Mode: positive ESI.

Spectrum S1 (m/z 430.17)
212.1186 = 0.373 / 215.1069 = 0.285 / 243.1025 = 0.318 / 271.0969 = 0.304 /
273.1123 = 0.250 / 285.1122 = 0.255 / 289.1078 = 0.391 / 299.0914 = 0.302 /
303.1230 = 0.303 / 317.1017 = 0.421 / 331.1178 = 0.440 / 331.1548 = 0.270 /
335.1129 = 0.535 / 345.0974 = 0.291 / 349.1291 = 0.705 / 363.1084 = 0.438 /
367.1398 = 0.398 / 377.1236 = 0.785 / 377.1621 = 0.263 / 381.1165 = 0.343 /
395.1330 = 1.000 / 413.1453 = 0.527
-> Formula: undetermined. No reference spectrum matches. Retention time: 4.1 min.

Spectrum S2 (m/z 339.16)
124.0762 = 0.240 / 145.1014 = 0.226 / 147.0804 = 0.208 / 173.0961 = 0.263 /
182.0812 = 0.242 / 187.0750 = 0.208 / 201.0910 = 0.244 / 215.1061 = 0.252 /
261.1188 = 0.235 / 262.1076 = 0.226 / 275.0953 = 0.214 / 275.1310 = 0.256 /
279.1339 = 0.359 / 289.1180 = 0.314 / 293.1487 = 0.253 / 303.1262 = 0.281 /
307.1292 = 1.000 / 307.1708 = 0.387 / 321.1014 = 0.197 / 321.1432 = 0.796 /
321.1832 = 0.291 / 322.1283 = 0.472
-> Likely calcium adduct ion: CaC15H27N2O4+. Confidence 0.55. Retention time: 3.8 min.

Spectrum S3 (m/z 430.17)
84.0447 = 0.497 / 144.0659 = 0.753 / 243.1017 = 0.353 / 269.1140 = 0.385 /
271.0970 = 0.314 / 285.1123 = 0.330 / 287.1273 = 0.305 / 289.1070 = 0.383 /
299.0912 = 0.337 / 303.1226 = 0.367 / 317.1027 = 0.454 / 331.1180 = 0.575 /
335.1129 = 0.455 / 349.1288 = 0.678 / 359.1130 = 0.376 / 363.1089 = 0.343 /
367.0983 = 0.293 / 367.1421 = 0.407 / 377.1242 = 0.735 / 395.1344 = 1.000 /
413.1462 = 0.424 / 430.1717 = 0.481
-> Low-mass fragments fit 144.0659 C6H10NO3+, 84.0447 C4H6NO+. Possible markers: 84.0447 (glutamate or glutamine fragment). Formula: undetermined. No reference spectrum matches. Retention time: 3.8 min.

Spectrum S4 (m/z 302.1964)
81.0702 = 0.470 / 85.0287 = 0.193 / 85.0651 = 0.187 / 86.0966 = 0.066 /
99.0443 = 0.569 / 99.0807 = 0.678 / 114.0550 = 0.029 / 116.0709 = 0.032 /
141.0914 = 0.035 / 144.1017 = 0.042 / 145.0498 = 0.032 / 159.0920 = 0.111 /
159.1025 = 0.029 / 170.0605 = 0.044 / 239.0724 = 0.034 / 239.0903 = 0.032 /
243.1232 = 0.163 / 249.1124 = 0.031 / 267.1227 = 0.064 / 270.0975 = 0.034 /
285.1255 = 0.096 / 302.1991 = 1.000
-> Low-mass fragments fit 159.0920 C10H11N2+, 144.1017 C7H14NO2+, 141.0914 C8H13O2+, 99.0807 C6H11O+, 99.0443 C5H7O2+, 86.0966 C5H12N+, 85.0651 C5H9O+, 85.0287 C4H5O2+, 81.0702 C6H9+. Possible markers: 159.0920 (tryptophan immonium). Formula: undetermined. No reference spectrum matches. Retention time: 3.9 min.

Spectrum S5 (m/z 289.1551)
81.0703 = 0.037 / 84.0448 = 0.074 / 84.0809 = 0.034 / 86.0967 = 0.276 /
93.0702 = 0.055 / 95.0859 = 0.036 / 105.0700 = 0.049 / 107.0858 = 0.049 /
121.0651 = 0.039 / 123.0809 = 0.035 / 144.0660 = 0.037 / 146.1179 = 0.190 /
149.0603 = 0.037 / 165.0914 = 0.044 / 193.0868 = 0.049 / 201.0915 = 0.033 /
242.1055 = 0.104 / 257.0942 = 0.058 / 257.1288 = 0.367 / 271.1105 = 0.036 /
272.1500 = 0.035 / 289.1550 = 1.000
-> Low-mass fragments fit 165.0914 C10H13O2+, 144.0660 C6H10NO3+, 123.0809 C8H11O+, 121.0651 C8H9O+, 107.0858 C8H11+, 105.0700 C8H9+, 95.0859 C7H11+, 93.0702 C7H9+, 86.0967 C5H12N+, 84.0809 C5H10N+, 84.0448 C4H6NO+, 81.0703 C6H9+. Possible markers: 86.0967 (leucine or isoleucine immonium), 84.0448 (glutamate or glutamine fragment). Formula: undetermined. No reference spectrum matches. Retention time: 4.2 min.

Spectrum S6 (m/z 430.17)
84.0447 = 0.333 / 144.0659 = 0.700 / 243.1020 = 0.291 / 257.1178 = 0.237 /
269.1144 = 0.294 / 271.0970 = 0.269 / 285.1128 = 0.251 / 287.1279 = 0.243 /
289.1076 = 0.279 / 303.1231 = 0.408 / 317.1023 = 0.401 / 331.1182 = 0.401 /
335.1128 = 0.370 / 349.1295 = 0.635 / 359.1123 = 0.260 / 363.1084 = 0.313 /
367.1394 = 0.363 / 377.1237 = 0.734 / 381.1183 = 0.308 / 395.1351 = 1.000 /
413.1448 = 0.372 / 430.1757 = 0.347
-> Low-mass fragments fit 144.0659 C6H10NO3+, 84.0447 C4H6NO+. Possible markers: 84.0447 (glutamate or glutamine fragment). Formula: undetermined. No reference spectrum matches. Retention time: 4.0 min.

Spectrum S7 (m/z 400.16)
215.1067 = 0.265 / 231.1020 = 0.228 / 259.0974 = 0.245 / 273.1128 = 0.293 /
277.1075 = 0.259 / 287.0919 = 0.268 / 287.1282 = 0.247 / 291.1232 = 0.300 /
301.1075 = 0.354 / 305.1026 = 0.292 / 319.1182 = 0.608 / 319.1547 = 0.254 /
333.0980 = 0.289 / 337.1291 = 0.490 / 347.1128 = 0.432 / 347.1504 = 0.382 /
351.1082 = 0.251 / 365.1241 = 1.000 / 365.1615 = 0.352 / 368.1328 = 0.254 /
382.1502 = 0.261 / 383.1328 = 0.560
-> Formula: undetermined. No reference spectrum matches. Retention time: 4.2 min.

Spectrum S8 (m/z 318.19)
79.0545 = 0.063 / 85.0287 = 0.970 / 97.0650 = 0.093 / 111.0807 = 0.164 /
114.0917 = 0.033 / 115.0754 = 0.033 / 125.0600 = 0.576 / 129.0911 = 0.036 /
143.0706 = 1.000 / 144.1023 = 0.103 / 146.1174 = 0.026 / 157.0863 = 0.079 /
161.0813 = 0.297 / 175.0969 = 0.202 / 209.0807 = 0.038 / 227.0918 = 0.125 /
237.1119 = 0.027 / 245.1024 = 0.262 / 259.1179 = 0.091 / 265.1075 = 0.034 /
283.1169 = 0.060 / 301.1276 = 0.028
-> Low-mass fragments fit 161.0813 C7H13O4+, 157.0863 C8H13O3+, 144.1023 C7H14NO2+, 143.0706 C7H11O3+, 125.0600 C7H9O2+, 111.0807 C7H11O+, 97.0650 C6H9O+, 85.0287 C4H5O2+, 79.0545 C6H7+. Formula: undetermined. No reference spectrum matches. Retention time: 3.8 min.

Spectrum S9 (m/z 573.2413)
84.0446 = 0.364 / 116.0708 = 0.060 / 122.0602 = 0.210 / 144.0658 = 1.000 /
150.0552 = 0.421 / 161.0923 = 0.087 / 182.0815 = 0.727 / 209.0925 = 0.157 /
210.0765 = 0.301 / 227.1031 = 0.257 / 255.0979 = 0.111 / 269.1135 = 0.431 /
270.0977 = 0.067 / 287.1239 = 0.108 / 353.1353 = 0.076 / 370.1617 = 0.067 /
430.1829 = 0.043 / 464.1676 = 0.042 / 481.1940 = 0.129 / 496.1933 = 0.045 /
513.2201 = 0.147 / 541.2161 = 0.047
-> Low-mass fragments fit 161.0923 C6H13N2O3+, 144.0658 C6H10NO3+, 122.0602 C7H8NO+, 116.0708 C5H10NO2+, 84.0446 C4H6NO+. Possible markers: 84.0446 (glutamate or glutamine fragment). Formula: undetermined. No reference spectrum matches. Retention time: 4.3 min.

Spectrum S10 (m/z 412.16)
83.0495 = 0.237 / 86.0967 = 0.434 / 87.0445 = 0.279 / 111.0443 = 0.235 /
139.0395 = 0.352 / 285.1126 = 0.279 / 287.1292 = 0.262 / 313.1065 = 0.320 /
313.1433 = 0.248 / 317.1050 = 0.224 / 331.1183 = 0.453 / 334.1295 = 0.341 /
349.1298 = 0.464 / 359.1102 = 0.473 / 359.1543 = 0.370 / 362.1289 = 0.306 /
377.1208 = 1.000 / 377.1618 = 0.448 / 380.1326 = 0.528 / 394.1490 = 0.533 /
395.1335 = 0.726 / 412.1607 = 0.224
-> Low-mass fragments fit 139.0395 C7H7O3+, 111.0443 C6H7O2+, 87.0445 C4H7O2+, 86.0967 C5H12N+, 83.0495 C5H7O+. Possible markers: 86.0967 (leucine or isoleucine immonium). Formula: undetermined. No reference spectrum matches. Retention time: 3.9 min.

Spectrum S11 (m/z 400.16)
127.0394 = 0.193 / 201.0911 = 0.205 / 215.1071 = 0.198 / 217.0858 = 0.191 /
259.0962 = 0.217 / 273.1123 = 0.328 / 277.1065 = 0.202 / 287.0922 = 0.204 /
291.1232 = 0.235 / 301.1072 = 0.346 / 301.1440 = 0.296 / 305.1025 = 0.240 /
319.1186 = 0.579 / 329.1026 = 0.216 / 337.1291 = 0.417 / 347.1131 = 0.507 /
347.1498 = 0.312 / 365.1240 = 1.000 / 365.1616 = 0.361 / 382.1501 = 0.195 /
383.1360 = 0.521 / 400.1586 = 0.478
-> Low-mass fragments fit 127.0394 C6H7O3+. Formula: undetermined. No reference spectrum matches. Retention time: 3.7 min.

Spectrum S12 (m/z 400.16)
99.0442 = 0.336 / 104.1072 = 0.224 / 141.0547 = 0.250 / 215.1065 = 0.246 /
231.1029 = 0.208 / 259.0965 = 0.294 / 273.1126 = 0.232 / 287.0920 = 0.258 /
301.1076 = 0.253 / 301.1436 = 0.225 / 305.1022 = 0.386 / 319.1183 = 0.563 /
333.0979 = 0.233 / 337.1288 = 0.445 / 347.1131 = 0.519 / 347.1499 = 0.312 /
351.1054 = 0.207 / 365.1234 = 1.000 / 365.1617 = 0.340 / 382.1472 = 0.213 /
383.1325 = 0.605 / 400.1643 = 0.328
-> Low-mass fragments fit 141.0547 C7H9O3+, 104.1072 C5H14NO+, 99.0442 C5H7O2+. Possible markers: 104.1072 (choline). Formula: undetermined. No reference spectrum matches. Retention time: 4.0 min.

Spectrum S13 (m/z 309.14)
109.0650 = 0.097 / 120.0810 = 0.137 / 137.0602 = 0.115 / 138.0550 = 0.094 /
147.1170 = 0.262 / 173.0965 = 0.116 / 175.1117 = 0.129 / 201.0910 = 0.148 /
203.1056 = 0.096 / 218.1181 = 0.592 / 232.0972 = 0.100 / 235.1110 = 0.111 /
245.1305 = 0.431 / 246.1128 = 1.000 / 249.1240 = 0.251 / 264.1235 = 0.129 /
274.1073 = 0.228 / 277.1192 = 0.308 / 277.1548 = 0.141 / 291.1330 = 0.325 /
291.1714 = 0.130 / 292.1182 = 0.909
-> Likely calcium adduct ion: CaC10H27N3O3S+. Confidence 0.59. Retention time: 3.8 min.

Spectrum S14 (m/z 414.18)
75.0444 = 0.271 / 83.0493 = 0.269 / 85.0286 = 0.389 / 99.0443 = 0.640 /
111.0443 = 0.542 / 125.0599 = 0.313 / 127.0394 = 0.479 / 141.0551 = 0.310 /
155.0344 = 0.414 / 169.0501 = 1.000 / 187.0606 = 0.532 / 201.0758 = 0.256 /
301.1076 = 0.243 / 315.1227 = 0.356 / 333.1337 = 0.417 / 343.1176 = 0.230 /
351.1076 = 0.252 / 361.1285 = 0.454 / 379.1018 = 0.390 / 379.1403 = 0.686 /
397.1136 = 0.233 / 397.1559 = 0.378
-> Reads as metal adduct ion. This scan alone may not settle the call. Confidence 0.73. Retention time: 3.7 min.

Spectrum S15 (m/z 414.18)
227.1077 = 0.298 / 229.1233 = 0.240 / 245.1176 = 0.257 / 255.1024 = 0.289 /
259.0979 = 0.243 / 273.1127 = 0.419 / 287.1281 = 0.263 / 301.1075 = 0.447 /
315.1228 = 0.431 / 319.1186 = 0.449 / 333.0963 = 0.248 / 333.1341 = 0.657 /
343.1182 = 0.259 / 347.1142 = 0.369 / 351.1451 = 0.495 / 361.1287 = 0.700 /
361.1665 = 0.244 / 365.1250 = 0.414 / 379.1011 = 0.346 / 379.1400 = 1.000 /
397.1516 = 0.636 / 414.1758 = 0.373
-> Reads as metal adduct ion. Confidence 0.74. Retention time: 4.3 min.

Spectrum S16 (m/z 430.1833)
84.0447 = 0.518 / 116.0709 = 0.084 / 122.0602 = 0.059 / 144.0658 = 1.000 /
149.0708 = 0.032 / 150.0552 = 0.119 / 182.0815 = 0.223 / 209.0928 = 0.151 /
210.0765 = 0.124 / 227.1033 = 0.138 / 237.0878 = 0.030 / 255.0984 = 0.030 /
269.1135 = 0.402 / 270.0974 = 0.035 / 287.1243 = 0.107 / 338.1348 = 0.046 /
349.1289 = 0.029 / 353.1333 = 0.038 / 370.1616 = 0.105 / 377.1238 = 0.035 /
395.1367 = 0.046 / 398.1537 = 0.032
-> Low-mass fragments fit 144.0658 C6H10NO3+, 122.0602 C7H8NO+, 116.0709 C5H10NO2+, 84.0447 C4H6NO+. Possible markers: 84.0447 (glutamate or glutamine fragment). Formula: undetermined. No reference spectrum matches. Retention time: 3.7 min.

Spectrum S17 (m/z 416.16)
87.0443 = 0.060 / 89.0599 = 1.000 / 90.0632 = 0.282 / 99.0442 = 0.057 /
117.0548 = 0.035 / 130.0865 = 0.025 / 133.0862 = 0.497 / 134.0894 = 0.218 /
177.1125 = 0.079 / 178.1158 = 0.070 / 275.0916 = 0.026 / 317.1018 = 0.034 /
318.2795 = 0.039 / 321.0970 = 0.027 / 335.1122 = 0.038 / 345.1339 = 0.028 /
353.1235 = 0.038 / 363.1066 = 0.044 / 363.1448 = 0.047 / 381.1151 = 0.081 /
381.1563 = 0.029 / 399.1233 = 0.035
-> Low-mass fragments fit 133.0862 C6H13O3+, 99.0442 C5H7O2+, 89.0599 C4H9O2+, 87.0443 C4H7O2+. Possible markers: 133.0862 (polyethylene glycol unit), 89.0599 (polyethylene glycol unit). Formula: undetermined. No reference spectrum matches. Retention time: 3.8 min.

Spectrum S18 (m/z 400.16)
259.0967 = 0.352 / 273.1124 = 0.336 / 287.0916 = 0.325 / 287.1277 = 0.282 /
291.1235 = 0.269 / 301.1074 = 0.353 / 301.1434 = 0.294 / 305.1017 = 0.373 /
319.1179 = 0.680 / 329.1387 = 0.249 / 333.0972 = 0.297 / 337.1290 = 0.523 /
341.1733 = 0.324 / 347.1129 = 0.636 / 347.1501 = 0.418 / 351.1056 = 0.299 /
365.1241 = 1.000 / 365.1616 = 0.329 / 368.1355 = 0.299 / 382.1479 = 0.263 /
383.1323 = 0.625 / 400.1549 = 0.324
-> Formula: undetermined. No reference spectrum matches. Retention time: 4.1 min.

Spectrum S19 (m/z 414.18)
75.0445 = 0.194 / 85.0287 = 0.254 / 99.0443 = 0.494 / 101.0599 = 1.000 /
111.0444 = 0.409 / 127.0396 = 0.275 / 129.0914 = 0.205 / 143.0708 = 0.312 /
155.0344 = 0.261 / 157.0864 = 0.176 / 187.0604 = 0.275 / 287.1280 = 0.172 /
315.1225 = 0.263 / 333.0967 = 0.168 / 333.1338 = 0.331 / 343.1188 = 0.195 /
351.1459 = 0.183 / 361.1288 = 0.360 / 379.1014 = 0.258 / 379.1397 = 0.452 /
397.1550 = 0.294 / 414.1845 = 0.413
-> Reads as metal adduct ion. This scan alone may not settle the call. Confidence 0.73. Retention time: 3.9 min.

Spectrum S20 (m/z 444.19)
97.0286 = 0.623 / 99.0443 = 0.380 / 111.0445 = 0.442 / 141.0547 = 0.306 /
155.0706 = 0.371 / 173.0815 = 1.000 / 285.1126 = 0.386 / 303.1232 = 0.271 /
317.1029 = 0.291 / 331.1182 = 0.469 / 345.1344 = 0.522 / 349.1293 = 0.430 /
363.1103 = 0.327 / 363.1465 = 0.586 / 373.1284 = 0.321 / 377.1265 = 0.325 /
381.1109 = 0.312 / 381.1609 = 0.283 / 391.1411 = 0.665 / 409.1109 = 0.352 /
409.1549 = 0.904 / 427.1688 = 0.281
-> Low-mass fragments fit 155.0706 C8H11O3+, 141.0547 C7H9O3+, 111.0445 C6H7O2+, 99.0443 C5H7O2+, 97.0286 C5H5O2+. Formula: undetermined. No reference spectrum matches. Retention time: 4.2 min.

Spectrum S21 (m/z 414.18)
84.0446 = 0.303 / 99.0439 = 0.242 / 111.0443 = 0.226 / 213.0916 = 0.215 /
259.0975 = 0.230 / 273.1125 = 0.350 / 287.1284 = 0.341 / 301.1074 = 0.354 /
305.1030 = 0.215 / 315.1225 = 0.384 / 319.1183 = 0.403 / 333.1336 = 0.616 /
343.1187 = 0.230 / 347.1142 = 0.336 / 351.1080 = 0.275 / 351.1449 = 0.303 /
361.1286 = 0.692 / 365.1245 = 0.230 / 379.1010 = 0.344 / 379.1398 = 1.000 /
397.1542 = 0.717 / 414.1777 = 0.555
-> Reads as metal adduct ion. Confidence 0.74. Retention time: 4.2 min.

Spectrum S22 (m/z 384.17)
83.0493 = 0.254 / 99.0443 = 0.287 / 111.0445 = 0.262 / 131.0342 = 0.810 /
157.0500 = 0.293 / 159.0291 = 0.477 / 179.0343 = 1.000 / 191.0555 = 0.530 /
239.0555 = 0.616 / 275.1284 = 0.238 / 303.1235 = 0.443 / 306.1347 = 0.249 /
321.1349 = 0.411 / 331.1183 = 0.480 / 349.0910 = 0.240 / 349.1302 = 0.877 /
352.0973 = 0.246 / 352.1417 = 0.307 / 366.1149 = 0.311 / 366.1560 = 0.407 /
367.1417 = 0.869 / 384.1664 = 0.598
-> Low-mass fragments fit 159.0291 C6H7O5+, 157.0500 C7H9O4+, 131.0342 C5H7O4+, 111.0445 C6H7O2+, 99.0443 C5H7O2+, 83.0493 C5H7O+. Formula: undetermined. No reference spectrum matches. Retention time: 3.9 min.

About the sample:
Source given for the study: environmental samples
MS platform: Q Exactive
Run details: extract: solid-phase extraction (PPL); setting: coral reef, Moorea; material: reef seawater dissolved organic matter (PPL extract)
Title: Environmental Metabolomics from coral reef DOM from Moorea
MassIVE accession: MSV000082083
